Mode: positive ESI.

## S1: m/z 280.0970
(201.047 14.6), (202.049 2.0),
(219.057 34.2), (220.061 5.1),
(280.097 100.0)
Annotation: Ion formula probably C18H16OP+. The selected precursor is its M+1 isotope peak. It comes off at 8.9 min.

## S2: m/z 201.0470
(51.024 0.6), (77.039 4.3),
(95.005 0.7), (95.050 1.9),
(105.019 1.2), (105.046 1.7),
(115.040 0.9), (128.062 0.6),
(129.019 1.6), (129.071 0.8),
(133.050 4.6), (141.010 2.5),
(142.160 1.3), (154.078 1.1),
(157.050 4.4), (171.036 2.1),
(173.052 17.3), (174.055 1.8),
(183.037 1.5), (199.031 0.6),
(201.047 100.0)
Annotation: Likely formula C12H9OP ([M+H]+, ion C12H10OP+). It comes off at 9.0 min.

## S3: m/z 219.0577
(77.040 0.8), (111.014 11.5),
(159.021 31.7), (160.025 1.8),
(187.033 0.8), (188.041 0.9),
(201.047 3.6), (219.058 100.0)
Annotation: Ion formula probably C12H12O2P+. It comes off at 9.0 min.

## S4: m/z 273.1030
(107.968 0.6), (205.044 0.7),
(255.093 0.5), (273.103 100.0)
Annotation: Ion formula C18H13N2O+; adduct and structure open. A better scan would help confirm this. It comes off at 9.1 min.

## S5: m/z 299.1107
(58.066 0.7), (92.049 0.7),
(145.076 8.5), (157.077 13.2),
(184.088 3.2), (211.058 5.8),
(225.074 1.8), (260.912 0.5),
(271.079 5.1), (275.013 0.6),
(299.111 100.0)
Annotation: Ion formula probably C12H20NaO7+. It comes off at 9.1 min.

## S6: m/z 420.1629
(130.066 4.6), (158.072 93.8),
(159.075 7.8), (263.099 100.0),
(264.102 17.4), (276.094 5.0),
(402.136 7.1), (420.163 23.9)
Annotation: By mass alone: 158.072 C9H8N3+. Formula candidates: C20H27ClN5OS+, score 0.13. It comes off at 9.1 min.

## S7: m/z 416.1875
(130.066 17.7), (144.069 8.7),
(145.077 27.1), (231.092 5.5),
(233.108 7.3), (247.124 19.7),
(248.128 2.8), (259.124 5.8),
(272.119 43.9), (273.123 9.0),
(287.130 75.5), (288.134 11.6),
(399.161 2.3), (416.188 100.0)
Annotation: By mass alone: 145.077 C9H9N2+, 130.066 C9H8N+. Often a marker: 130.066 (indole methylene); isomers are possible. It comes off at 9.4 min.

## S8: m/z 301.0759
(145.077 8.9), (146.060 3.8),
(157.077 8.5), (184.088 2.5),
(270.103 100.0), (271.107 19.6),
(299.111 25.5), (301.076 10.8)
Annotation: Ion formula probably C18H15NaOP+. Another ion of the same compound would help confirm this. It comes off at 9.5 min.

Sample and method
Species: Homo sapiens
MS platform: Q Exactive
Material: cultured cells
Dataset: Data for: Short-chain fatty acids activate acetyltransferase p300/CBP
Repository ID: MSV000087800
